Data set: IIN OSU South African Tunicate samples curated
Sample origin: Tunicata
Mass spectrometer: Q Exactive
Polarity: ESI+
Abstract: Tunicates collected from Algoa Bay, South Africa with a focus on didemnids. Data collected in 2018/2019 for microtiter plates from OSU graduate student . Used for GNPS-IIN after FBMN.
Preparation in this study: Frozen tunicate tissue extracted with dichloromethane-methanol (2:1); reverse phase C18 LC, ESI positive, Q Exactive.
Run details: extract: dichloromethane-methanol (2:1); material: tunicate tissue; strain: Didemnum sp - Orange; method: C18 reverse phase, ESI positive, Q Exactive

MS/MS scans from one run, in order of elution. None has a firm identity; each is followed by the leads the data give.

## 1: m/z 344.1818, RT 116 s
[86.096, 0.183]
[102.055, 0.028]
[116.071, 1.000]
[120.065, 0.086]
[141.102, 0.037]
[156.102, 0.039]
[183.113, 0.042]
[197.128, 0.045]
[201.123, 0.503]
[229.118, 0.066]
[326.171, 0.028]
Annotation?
Tentatively Asp-Ile-Pro, CCC(C)C(NC(=O)C(N)CC(=O)O)C(=O)N1CCCC1C(=O)O or a related isomer (C15H25N3O6, [M+H]+). (p = 0.56).
Ranked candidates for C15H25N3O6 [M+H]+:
- Asp-Ile-Pro, CCC(C)C(NC(=O)C(N)CC(=O)O)C(=O)N1CCCC1C(=O)O: 0.56
- Asp-Leu-Pro, CC(C)CC(NC(=O)C(N)CC(=O)O)C(=O)N1CCCC1C(=O)O: 0.05
- none of these: 0.39
Peak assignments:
- 229.118 = C10H17N2O4+
- 201.123 = C9H17N2O3+
- 197.128 = C10H17N2O2+
- 183.113 = C9H15N2O2+
- 120.065 = C4H10NO3+
- 116.071 = C5H10NO2+
- 86.096 = C5H12N+

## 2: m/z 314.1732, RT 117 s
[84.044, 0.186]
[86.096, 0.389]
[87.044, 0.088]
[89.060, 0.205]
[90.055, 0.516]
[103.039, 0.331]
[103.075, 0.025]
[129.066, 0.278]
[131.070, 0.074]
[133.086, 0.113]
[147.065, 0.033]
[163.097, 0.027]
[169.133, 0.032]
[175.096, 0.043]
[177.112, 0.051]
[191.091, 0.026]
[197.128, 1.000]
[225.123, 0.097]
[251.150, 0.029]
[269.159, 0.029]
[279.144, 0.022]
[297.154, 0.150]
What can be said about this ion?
Best ion formula, uncertain: C14H24N3O5+. A better scan would help confirm this. (p = 0.74).
Peak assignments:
- 225.123 = C11H17N2O3+ loss of C3H7NO2
- 197.128 = C10H17N2O2+
- 177.112 = C8H17O4+
- 175.096 = C8H15O4+
- 133.086 = C6H13O3+
- 129.066 = C5H9N2O2+
- 103.039 = C4H7O3+
- 90.055 = C3H8NO2+
- 89.060 = C4H9O2+
- 87.044 = C4H7O2+
- 86.096 = C5H12N+
- 84.044 = C4H6NO+

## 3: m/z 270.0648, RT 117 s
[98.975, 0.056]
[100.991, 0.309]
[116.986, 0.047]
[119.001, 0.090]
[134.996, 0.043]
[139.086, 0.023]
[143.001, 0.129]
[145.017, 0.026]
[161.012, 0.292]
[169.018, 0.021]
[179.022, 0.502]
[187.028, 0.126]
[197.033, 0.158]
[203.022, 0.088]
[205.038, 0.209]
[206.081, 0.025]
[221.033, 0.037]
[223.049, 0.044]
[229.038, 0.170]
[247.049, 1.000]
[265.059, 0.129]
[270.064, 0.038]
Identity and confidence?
Reads as calcium adduct ion (CaC10H16NO5+). (p = 0.91)

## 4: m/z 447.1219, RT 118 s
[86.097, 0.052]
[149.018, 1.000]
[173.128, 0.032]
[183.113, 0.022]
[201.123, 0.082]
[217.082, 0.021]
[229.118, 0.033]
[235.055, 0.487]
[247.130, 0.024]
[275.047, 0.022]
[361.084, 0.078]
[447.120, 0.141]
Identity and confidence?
Formula candidates: C21H23N2O7S+ 0.21. By mass alone: 86.097 C5H12N+.

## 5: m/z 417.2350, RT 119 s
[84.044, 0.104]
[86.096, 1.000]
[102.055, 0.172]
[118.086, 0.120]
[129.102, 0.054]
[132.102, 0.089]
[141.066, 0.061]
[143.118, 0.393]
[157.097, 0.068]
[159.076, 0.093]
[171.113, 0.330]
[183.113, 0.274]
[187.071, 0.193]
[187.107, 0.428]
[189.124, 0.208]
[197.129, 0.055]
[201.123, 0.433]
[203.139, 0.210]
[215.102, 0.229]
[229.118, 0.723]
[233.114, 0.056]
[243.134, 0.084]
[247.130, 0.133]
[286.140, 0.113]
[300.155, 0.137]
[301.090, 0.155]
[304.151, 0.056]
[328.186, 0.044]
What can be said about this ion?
Likely formula C18H32N4O7 ([M+H]+, ion C18H33N4O7+). A better scan would help confirm this. (p = 0.91).
Peak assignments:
- 328.186 = C15H26N3O5+ loss of C3H7NO2
- 301.090 = C11H15N3O7+•
- 300.155 = C13H22N3O5+
- 286.140 = C12H20N3O5+
- 247.130 = C10H19N2O5+
- 243.134 = C11H19N2O4+
- 233.114 = C9H17N2O5+
- 229.118 = C10H17N2O4+
- 215.102 = C9H15N2O4+
- 203.139 = C9H19N2O3+
- 201.123 = C9H17N2O3+
- 197.129 = C10H17N2O2+
- 189.124 = C8H17N2O3+
- 187.107 = C8H15N2O3+
- 187.071 = C7H11N2O4+
- 183.113 = C9H15N2O2+
- 171.113 = C8H15N2O2+
- 159.076 = C6H11N2O3+
- 157.097 = C7H13N2O2+
- 143.118 = C7H15N2O+
- 141.066 = C6H9N2O2+
- 132.102 = C6H14NO2+
- 129.102 = C6H13N2O+
- 118.086 = C5H12NO2+
- 102.055 = C4H8NO2+
- 86.096 = C5H12N+
- 84.044 = C4H6NO+

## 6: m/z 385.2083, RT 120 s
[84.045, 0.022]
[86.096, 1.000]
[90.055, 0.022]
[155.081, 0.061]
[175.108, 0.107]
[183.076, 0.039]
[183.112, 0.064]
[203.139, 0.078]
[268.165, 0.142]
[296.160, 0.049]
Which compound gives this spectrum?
Best ion formula, uncertain: C17H29N4O6+. (p = 0.74).
Peak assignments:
- 296.160 = C14H22N3O4+ loss of C3H7NO2
- 268.165 = C13H22N3O3+
- 203.139 = C9H19N2O3+
- 183.112 = C9H15N2O2+
- 175.108 = C7H15N2O3+
- 155.081 = C7H11N2O2+
- 86.096 = C5H12N+

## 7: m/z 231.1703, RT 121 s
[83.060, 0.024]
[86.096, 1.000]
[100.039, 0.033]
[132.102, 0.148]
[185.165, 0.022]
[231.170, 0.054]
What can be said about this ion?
Tentatively H-Ile-Val-OH, CCC(C)C(N)C(=O)NC(C(=O)O)C(C)C or a related isomer (C11H22N2O3, [M+H]+). Likely class: Carboxylic acids and derivatives. (p = 0.56).
Ranked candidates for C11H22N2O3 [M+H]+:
- H-Ile-Val-OH, CCC(C)C(N)C(=O)NC(C(=O)O)C(C)C: 0.25
- Leucylvaline, CC(C)CC(N)C(=O)NC(C(=O)O)C(C)C: 0.06
- none of these: 0.69
Peak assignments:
- 231.170 = C11H23N2O3+ (precursor)
- 132.102 = C6H14NO2+ loss of C5H9NO
- 86.096 = C5H12N+

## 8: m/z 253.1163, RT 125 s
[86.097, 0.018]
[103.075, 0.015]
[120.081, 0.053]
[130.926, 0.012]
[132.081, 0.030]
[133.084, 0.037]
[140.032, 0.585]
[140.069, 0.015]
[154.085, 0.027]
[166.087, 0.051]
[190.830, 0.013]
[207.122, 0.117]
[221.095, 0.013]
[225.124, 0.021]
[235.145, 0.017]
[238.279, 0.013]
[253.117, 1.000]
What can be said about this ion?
Best ion formula, uncertain: C10H18N2NaO4+. (p = 0.61).
Peak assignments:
- 253.117 = C10H18N2NaO4+ (precursor)
- 166.087 = C9H12NO2+ loss of CH6NNaO2
- 154.085 = C6H13NNaO2+ loss of C4H5NO2
- 140.032 = C4H7NNaO3+
- 132.081 = C9H10N+
- 120.081 = C8H10N+

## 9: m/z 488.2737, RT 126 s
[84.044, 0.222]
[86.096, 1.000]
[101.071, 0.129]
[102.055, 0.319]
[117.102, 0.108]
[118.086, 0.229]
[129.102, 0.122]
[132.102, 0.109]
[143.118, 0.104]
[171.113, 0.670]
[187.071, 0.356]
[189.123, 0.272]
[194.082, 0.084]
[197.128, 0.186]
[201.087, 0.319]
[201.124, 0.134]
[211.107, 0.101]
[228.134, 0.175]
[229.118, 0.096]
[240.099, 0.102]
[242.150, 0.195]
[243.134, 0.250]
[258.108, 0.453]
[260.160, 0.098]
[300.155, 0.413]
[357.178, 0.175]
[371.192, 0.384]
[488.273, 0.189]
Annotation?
By mass alone: 118.086 C5H12NO2+, 117.102 C5H13N2O+, 102.055 C4H8NO2+, 101.071 C4H9N2O+, 86.096 C5H12N+, 84.044 C4H6NO+. Often a marker: 86.096 (leucine or isoleucine immonium), 84.044 (glutamate or glutamine fragment); isomers are possible.

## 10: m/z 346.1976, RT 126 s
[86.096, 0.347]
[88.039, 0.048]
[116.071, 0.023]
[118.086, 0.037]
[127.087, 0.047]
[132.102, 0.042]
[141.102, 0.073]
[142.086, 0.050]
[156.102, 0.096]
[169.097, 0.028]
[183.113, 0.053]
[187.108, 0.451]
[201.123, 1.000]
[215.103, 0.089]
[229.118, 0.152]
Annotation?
Tentatively Asp-Leu-Val, CC(C)CC(NC(=O)C(N)CC(=O)O)C(=O)NC(C(=O)O)C(C)C or a related isomer (C15H27N3O6, [M+H]+). (p = 0.52).
Ranked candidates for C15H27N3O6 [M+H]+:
- Asp-Leu-Val, CC(C)CC(NC(=O)C(N)CC(=O)O)C(=O)NC(C(=O)O)C(C)C: 0.08
- Asp-Ile-Val, CCC(C)C(NC(=O)C(N)CC(=O)O)C(=O)NC(C(=O)O)C(C)C: 0.07
- none of these: 0.85
Peak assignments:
- 229.118 = C10H17N2O4+
- 215.103 = C9H15N2O4+
- 201.123 = C9H17N2O3+
- 187.108 = C8H15N2O3+
- 183.113 = C9H15N2O2+
- 156.102 = C8H14NO2+
- 142.086 = C7H12NO2+
- 141.102 = C7H13N2O+
- 132.102 = C6H14NO2+
- 127.087 = C6H11N2O+
- 88.039 = C3H6NO2+
- 86.096 = C5H12N+

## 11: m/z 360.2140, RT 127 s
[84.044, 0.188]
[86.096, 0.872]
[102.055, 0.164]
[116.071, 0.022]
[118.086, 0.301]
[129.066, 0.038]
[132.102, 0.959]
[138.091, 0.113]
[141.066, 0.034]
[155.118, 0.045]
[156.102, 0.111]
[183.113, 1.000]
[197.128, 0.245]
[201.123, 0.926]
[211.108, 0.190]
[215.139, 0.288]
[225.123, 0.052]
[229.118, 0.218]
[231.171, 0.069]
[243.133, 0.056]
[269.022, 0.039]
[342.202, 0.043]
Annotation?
Tentatively Glu-Val-Leu, CC(C)CC(NC(=O)C(NC(=O)C(N)CCC(=O)O)C(C)C)C(=O)O or a related isomer (C16H29N3O6, [M+H]+). (p = 0.52).
Ranked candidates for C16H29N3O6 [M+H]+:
- Glu-Val-Leu, CC(C)CC(NC(=O)C(NC(=O)C(N)CCC(=O)O)C(C)C)C(=O)O: 0.36
- Glu-Val-Ile, CCC(C)C(NC(=O)C(NC(=O)C(N)CCC(=O)O)C(C)C)C(=O)O: 0.05
- none of these: 0.59
Peak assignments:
- 342.202 = C16H28N3O5+ loss of H2O
- 243.133 = C11H19N2O4+
- 231.171 = C11H23N2O3+
- 229.118 = C10H17N2O4+
- 225.123 = C11H17N2O3+
- 215.139 = C10H19N2O3+
- 211.108 = C10H15N2O3+
- 201.123 = C9H17N2O3+
- 197.128 = C10H17N2O2+
- 183.113 = C9H15N2O2+
- 156.102 = C8H14NO2+
- 155.118 = C8H15N2O+
- 138.091 = C8H12NO+
- 132.102 = C6H14NO2+
- 118.086 = C5H12NO2+
- 102.055 = C4H8NO2+
- 86.096 = C5H12N+
- 84.044 = C4H6NO+

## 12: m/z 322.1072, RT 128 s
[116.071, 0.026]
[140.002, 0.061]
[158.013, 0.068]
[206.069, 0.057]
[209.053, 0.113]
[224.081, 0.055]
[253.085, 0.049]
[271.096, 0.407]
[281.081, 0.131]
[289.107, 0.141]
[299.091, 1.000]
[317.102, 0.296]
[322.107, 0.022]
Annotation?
Likely metal adduct ion. (p = 0.56)

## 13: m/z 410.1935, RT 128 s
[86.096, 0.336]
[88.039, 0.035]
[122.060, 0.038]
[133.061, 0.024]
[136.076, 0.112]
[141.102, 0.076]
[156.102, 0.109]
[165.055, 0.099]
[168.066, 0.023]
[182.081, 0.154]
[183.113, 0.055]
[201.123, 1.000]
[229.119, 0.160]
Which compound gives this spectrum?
Tentatively Asp-Ile-Tyr, CCC(C)C(NC(=O)C(N)CC(=O)O)C(=O)NC(Cc1ccc(O)cc1)C(=O)O or a related isomer (C19H27N3O7, [M+H]+). (p = 0.52).
Ranked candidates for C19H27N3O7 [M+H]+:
- Asp-Ile-Tyr, CCC(C)C(NC(=O)C(N)CC(=O)O)C(=O)NC(Cc1ccc(O)cc1)C(=O)O: 0.32
- Asp-Leu-Tyr, CC(C)CC(NC(=O)C(N)CC(=O)O)C(=O)NC(Cc1ccc(O)cc1)C(=O)O: 0.08
- none of these: 0.60
Peak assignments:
- 229.119 = C10H17N2O4+
- 201.123 = C9H17N2O3+
- 183.113 = C9H15N2O2+
- 182.081 = C9H12NO3+
- 165.055 = C9H9O3+
- 156.102 = C8H14NO2+
- 141.102 = C7H13N2O+
- 136.076 = C8H10NO+
- 86.096 = C5H12N+

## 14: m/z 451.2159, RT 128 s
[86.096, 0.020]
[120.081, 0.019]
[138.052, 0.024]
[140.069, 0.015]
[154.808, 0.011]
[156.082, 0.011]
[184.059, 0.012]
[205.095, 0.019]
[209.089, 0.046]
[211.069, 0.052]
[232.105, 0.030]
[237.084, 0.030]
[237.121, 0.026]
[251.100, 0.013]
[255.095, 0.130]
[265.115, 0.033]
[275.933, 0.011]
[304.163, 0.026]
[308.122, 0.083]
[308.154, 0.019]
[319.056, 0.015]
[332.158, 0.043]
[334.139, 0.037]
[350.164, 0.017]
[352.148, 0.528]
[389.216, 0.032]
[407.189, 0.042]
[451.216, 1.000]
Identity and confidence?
Best ion formula, uncertain: C19H32N4NaO7+. (p = 0.51).
Peak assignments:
- 451.216 = C19H32N4NaO7+ (precursor)
- 407.189 = C17H28N4NaO6+ loss of C2H4O
- 389.216 = C18H30N4NaO4+ loss of CH2O3
- 352.148 = C14H23N3NaO6+ loss of C5H9NO
- 304.163 = C14H23N3NaO3+
- 255.095 = C9H16N2NaO5+
- 232.105 = C10H15N3NaO2+
- 211.069 = C7H12N2NaO4+
- 209.089 = C8H14N2NaO3+
- 138.052 = C5H9NNaO2+

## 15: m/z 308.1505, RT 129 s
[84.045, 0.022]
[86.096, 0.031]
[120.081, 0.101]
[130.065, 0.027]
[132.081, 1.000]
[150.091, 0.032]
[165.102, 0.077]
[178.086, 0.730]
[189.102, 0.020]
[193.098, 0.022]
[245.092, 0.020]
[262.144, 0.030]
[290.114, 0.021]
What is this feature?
Likely formula C16H21NO5 ([M+H]+, ion C16H22NO5+). (p = 0.82).
Peak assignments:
- 178.086 = C10H12NO2+
- 132.081 = C9H10N+
- 120.081 = C8H10N+

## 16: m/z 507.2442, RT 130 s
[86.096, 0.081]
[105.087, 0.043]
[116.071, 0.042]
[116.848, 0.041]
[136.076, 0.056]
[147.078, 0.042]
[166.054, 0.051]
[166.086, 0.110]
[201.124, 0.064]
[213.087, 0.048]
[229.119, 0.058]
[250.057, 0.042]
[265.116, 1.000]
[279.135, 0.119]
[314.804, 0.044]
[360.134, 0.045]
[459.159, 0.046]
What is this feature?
Likely formula C11H18N2O4 ([2M+Na]+, ion C22H36N4NaO8+). Another ion of the same compound would help confirm this. (p = 0.74).
Peak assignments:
- 250.057 = C8H12NO8+
- 213.087 = C9H13N2O4+
- 166.086 = C9H12NO2+
- 147.078 = C8H12NaO+
- 136.076 = C8H10NO+
- 116.071 = C5H10NO2+
- 86.096 = C5H12N+

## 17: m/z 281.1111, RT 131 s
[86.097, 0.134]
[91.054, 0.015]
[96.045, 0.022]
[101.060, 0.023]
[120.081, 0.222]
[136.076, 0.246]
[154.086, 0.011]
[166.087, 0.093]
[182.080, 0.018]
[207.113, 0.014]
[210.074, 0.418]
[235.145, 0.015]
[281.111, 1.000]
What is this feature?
Likely formula C11H18N2O5 ([M+Na]+, ion C11H18N2NaO5+). Another ion of the same compound would help confirm this. (p = 0.80).
Peak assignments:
- 281.111 = C11H18N2NaO5+ (precursor)
- 210.074 = C8H13NNaO4+ loss of C3H5NO
- 182.080 = C7H13NNaO3+ loss of C4H5NO2
- 166.087 = C9H12NO2+
- 136.076 = C8H10NO+
- 120.081 = C8H10N+
- 101.060 = C5H9O2+
- 96.045 = C5H6NO+
- 86.097 = C5H12N+

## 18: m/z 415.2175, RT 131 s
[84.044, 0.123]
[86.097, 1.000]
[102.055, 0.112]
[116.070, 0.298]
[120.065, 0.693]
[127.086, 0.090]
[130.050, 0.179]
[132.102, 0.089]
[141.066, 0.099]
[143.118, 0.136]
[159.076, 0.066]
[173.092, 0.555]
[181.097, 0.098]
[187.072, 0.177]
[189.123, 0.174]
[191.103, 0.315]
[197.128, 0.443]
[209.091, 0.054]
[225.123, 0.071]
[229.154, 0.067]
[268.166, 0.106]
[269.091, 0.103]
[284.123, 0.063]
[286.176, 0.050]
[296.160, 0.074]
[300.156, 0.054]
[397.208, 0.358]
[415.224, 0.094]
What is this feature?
Likely formula C18H30N4O7 ([M+H]+, ion C18H31N4O7+). (p = 0.85).
Peak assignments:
- 397.208 = C18H29N4O6+ loss of H2O
- 300.156 = C13H22N3O5+
- 296.160 = C14H22N3O4+
- 286.176 = C13H24N3O4+
- 284.123 = C12H18N3O5+
- 269.091 = C15H13N2O3+
- 268.166 = C13H22N3O3+
- 229.154 = C11H21N2O3+
- 225.123 = C11H17N2O3+
- 209.091 = C10H13N2O3+
- 197.128 = C10H17N2O2+
- 191.103 = C7H15N2O4+
- 189.123 = C8H17N2O3+
- 187.072 = C7H11N2O4+
- 181.097 = C9H13N2O2+
- 173.092 = C7H13N2O3+
- 159.076 = C6H11N2O3+
- 143.118 = C7H15N2O+
- 141.066 = C6H9N2O2+
- 132.102 = C6H14NO2+
- 130.050 = C5H8NO3+
- 127.086 = C6H11N2O+
- 120.065 = C4H10NO3+
- 116.070 = C5H10NO2+
- 102.055 = C4H8NO2+
- 86.097 = C5H12N+
- 84.044 = C4H6NO+

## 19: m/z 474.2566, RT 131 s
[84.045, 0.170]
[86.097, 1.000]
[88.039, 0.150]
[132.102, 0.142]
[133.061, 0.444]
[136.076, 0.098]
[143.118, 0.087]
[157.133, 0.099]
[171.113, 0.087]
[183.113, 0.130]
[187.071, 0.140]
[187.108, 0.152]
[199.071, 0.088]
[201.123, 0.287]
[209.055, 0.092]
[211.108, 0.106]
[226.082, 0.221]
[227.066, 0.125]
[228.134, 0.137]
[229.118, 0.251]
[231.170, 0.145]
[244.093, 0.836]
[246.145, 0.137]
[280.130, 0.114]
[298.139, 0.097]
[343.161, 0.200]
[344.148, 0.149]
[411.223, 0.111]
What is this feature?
Best ion formula, uncertain: C20H36N5O8+. (p = 0.61).
Ranked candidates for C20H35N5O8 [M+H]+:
- Gln-Asp-Val-Leu, CC(C)CC(NC(=O)C(NC(=O)C(CC(=O)O)NC(=O)C(N)CCC(N)=O)C(C)C)C(=O)O: 0.14
- none of these: 0.86
Peak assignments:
- 411.223 = C19H31N4O6+ loss of CH5NO2
- 343.161 = C14H23N4O6+
- 298.139 = C13H20N3O5+
- 280.130 = C13H18N3O4+
- 246.145 = C10H20N3O4+
- 244.093 = C9H14N3O5+
- 231.170 = C11H23N2O3+
- 229.118 = C10H17N2O4+
- 228.134 = C10H18N3O3+
- 227.066 = C9H11N2O5+
- 226.082 = C9H12N3O4+
- 211.108 = C10H15N2O3+
- 209.055 = C9H9N2O4+
- 201.123 = C9H17N2O3+
- 199.071 = C8H11N2O4+
- 187.108 = C8H15N2O3+
- 187.071 = C7H11N2O4+
- 183.113 = C9H15N2O2+
- 171.113 = C8H15N2O2+
- 157.133 = C8H17N2O+
- 143.118 = C7H15N2O+
- 136.076 = C8H10NO+
- 133.061 = C4H9N2O3+
- 132.102 = C6H14NO2+
- 88.039 = C3H6NO2+
- 86.097 = C5H12N+
- 84.045 = C4H6NO+
